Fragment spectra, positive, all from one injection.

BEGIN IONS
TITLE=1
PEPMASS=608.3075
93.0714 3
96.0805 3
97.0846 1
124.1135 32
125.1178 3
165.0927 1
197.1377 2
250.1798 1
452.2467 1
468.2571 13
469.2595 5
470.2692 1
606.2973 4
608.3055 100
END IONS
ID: Formula candidates: C31H46NO11+, score 0.13. Fragments with one fitting formula: 124.1135 C8H14N+, 93.0714 C7H9+. RT 2.7 min.

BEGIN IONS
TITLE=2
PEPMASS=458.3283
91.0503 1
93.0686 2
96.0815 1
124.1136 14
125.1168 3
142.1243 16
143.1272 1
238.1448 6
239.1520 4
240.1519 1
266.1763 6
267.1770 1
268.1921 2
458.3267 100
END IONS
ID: Formula candidates: C28H44NO4+, score 0.40. Fragments with one fitting formula: 124.1136 C8H14N+. RT 2.8 min.

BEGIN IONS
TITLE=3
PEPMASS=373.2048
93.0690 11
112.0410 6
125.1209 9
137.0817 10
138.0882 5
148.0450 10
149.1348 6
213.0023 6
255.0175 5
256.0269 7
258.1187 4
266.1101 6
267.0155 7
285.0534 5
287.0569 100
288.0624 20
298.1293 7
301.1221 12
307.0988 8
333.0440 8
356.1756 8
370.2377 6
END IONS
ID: Fragments with one fitting formula: 149.1348 C11H17+, 112.0410 C5H6NO2+. RT 2.4 min.

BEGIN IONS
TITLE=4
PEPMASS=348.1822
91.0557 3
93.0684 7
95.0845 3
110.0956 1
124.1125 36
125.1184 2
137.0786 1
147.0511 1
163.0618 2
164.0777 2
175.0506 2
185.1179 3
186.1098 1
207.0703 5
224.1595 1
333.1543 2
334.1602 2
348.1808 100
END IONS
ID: Likely formula C19H25NO5 ([M+H]+, ion C19H26NO5+). RT 2.2 min.
Assigned peaks: 91.0557 C7H7+; 93.0684 C7H9+; 95.0845 C7H11+; 110.0956 C7H12N+; 124.1125 C8H14N+; 163.0618 C6H11O5+ (loss of C13H15N); 185.1179 C10H17O3+ (loss of C9H9NO2); 348.1808 C19H26NO5+ (precursor)
Chance of each structure for C19H25NO5 [M+H]+: COc1cc(C=CC(=O)OC2CC3CCC(C2)N3C)cc(OC)c1O (in silico): 0.18; CC(=O)Oc1cccc(C(CO)C(=O)OC2CC3CCC(C2)N3C)c1: 0.03; none of these: 0.79

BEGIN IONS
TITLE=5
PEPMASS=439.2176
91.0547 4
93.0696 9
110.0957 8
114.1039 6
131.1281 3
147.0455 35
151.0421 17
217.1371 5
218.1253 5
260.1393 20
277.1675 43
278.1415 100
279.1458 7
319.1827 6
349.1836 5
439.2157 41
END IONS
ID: Tentative composition C20H31N4O7+. RT 1.0 min.
Assigned peaks: 93.0696 C7H9+; 110.0957 C7H12N+; 114.1039 C5H12N3+; 147.0455 C9H7O2+; 260.1393 C14H18N3O2+ (loss of C6H13NO5); 277.1675 C14H21N4O2+ (loss of C6H10O5); 278.1415 C15H20NO4+ (loss of C5H11N3O3); 439.2157 C20H31N4O7+ (precursor)

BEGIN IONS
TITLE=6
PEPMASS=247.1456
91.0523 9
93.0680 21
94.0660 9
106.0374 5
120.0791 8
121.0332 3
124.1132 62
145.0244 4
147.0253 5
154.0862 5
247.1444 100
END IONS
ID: Formula candidates: C14H19N2O2+, score 0.56. If right, neutral C14H18N2O2, [M+H]+. Assuming C14H19N2O2+: main product ions: 154.0862 C8H12NO2+, 124.1132 C8H14N+, 94.0660 C6H8N+, 93.0680 C2H9N2O2+, 91.0523 C2H7N2O2+. RT 0.8 min.

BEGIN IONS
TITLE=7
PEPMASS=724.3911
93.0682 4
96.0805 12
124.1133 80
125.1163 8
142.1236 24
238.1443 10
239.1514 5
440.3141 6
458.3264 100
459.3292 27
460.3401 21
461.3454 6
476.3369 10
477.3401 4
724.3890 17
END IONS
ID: Tentative composition C37H58NO13+. RT 2.7 min.
Assigned peaks: 96.0805 C6H10N+; 124.1133 C8H14N+; 142.1236 C8H16NO+; 238.1443 C13H20NO3+; 239.1514 C10H23O6+; 458.3264 C28H44NO4+; 460.3401 C28H46NO4+; 476.3369 C28H46NO5+; 724.3890 C37H58NO13+ (precursor)

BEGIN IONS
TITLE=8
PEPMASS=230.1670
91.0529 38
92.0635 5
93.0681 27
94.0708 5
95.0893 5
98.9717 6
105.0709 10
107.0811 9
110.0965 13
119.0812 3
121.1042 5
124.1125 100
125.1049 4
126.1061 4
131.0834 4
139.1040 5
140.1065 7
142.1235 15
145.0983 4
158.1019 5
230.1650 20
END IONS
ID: Formula candidates: C14H20N3+, score 0.08. RT 2.5 min.

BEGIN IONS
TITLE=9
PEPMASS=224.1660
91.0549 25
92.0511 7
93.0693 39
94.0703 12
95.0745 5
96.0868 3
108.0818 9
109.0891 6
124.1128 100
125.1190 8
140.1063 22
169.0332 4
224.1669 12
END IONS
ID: [M+H]+ of C13H21NO2; best candidate, uncertain: Tropigline, CC=C(C)C(=O)OC1CC2CCC(C1)N2C. Likely class: Tropane alkaloids. RT 2.0 min.
Assigned peaks: 91.0549 C7H7+ (loss of C6H15NO2); 92.0511 C6H6N+ (loss of C7H16O2); 93.0693 C7H9+ (loss of C6H13NO2); 108.0818 C7H10N+ (loss of C6H12O2); 124.1128 C8H14N+ (loss of C5H8O2); 140.1063 C8H14NO+ (loss of C5H8O); 224.1669 C13H22NO2+ (precursor)
Chance of each structure for C13H21NO2 [M+H]+: Tropigline, CC=C(C)C(=O)OC1CC2CCC(C1)N2C: 0.51; CC=C(C)C(=O)OC12CCCC(CC1)N2C: 0.04; none of these: 0.45

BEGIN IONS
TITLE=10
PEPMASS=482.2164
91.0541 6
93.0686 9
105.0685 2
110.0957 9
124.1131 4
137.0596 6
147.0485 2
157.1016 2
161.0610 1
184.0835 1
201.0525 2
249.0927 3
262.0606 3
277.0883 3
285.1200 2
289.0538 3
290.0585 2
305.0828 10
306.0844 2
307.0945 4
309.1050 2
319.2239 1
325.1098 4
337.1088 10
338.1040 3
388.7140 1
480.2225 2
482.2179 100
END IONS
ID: Likely formula C27H31NO7 ([M+H]+, ion C27H32NO7+). A better scan would help confirm this. RT 2.6 min.
Assigned peaks: 91.0541 C7H7+; 93.0686 C7H9+; 105.0685 C8H9+; 110.0957 C7H12N+; 124.1131 C8H14N+; 137.0596 C8H9O2+; 157.1016 C12H13+; 161.0610 C10H9O2+; 184.0835 C5H14NO6+; 249.0927 C17H13O2+; 277.0883 C18H13O3+; 305.0828 C19H13O4+ (loss of C8H19NO3); 307.0945 C19H15O4+ (loss of C8H17NO3); 325.1098 C19H17O5+ (loss of C8H15NO2); 337.1088 C20H17O5+ (loss of C7H15NO2); 338.1040 C19H16NO5+ (loss of C8H16O2); 482.2179 C27H32NO7+ (precursor)
Chance of each structure for C27H31NO7 [M+H]+: COc1cc(C2Oc3c(OC)cc(C=CC(=O)OC4CC5CCC(C4)N5)cc3C2CO)ccc1O (in silico): 0.16; none of these: 0.84

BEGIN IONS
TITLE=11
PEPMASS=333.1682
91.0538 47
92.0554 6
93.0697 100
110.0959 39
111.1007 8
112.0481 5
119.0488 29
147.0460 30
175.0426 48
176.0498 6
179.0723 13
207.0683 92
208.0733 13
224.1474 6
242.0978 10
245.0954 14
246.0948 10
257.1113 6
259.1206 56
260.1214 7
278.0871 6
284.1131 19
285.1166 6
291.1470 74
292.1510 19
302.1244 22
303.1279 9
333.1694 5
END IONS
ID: Tentative composition C15H21N6O3+. A better scan would help confirm this. RT 2.1 min.
Assigned peaks: 91.0538 C7H7+; 93.0697 C7H9+; 110.0959 C7H12N+; 119.0488 C8H7O+; 147.0460 C9H7O2+ (loss of C6H14N6O); 179.0723 C10H11O3+ (loss of C5H10N6); 207.0683 C12H7N4+ (loss of C3H14N2O3); 245.0954 C13H13N2O3+ (loss of C2H8N4); 259.1206 C13H15N4O2+ (loss of C2H6N2O); 284.1131 C14H14N5O2+ (loss of CH7NO); 291.1470 C14H19N4O3+ (loss of CH2N2); 302.1244 C14H16N5O3+ (loss of CH5N); 333.1694 C15H21N6O3+ (precursor)

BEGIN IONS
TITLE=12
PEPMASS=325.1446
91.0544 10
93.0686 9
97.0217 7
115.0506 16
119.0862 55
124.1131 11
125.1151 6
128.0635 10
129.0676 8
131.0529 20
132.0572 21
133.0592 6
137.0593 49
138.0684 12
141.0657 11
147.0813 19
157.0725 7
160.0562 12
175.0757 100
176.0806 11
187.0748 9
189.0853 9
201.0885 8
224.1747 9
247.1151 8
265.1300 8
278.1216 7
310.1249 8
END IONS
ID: Tentative composition C20H21O4+. RT 2.2 min.
Assigned peaks: 91.0544 C7H7+; 93.0686 C7H9+; 119.0862 C9H11+; 137.0593 C8H9O2+ (loss of C12H12O2); 147.0813 C10H11O+ (loss of C10H10O3); 175.0757 C11H11O2+ (loss of C9H10O2); 187.0748 C12H11O2+ (loss of C8H10O2); 247.1151 C18H15O+ (loss of C2H6O3)

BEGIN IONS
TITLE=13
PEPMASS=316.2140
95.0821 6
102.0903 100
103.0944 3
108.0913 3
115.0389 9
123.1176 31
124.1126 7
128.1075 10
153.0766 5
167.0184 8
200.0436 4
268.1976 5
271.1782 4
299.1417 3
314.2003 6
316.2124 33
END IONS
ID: Likely formula C16H29NO5 ([M+H]+, ion C16H30NO5+). RT 1.5 min.
Assigned peaks: 102.0903 C5H12NO+; 115.0389 C5H7O3+; 123.1176 C9H15+ (loss of C7H15NO5); 124.1126 C8H14N+ (loss of C8H16O5); 128.1075 C7H14NO+ (loss of C9H16O4); 153.0766 C5H13O5+ (loss of C11H17N); 316.2124 C16H30NO5+ (precursor)
Chance of each structure for C16H29NO5 [M+H]+: COC(=O)CCC(=O)OCCN1C(C)(C)CC(O)CC1(C)C: 0.11; CC1(C)CC(OC(=O)CCCC(=O)O)CC(C)(C)N1CCO (in silico): 0.03; COC(=O)CCC(=O)OC1CC(C)(C)N(CCO)C(C)(C)C1 (in silico): 0.03; none of these: 0.83

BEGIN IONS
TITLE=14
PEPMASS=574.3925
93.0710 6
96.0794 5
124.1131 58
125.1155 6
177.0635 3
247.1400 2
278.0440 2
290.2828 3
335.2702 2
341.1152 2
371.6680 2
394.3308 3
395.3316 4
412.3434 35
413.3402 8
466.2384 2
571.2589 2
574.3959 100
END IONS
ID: Formula candidates: C30H56NO9+, score 0.08. Losses from the precursor: C6H10O5 to 412.3434. Fragments with one fitting formula: 124.1131 C8H14N+, 93.0710 C7H9+. RT 3.0 min.

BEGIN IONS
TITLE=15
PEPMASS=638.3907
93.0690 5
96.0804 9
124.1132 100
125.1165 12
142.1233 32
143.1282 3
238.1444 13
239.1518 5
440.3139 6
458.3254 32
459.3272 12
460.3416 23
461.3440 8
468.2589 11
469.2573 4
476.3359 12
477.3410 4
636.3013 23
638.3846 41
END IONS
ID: Formula candidates: C34H56NO10+, score 0.24. Losses from the precursor: C6H10O5 to 476.3359, C6H12O6 to 458.3254. Fragments with one fitting formula: 124.1132 C8H14N+. RT 2.6 min.

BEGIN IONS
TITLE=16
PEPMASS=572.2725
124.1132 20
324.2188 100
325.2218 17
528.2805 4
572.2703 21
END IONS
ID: Formula candidates: C27H42NO12+, score 0.18. Fragments with one fitting formula: 124.1132 C8H14N+. RT 2.3 min.

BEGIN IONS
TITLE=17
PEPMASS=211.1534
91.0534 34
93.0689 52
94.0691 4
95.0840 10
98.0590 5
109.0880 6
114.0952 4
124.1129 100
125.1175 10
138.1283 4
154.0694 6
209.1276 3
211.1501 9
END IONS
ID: Formula candidates: C10H19N4O+, score 0.10. RT 2.0 min.

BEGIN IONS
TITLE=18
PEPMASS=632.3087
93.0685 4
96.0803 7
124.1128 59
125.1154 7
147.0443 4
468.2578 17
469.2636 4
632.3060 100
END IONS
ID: Formula candidates: C33H46NO11+, score 0.17. RT 2.9 min.

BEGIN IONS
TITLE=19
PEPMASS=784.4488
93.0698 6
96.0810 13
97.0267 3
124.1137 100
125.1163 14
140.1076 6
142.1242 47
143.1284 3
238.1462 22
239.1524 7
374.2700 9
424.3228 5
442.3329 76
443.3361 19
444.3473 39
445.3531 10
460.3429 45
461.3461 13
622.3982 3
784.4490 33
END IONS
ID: Losses from the precursor: C12H20O10 to 460.3429. Fragments with one fitting formula: 124.1137 C8H14N+. RT 3.0 min.

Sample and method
Listed for the study as a whole: Solanum lycopersicum, Capsicum annuum, Solanum umbelliferum
MS platform: micrOTOF-Q II
Study design: Untargeted LC-MS/MS metabolomics of dissected aerial tissues of nightshade plants (tomato, pepper, bluewitch nightshade) to map metabolite distribution across plant parts for 3D ion maps. Tissue types such as leaf, stem, flower and fruit are compared.
Run details: extract: ethyl acetate:methanol:water 2:2:1; material: stem
Data set: 3D Nightshades MTQ
Repository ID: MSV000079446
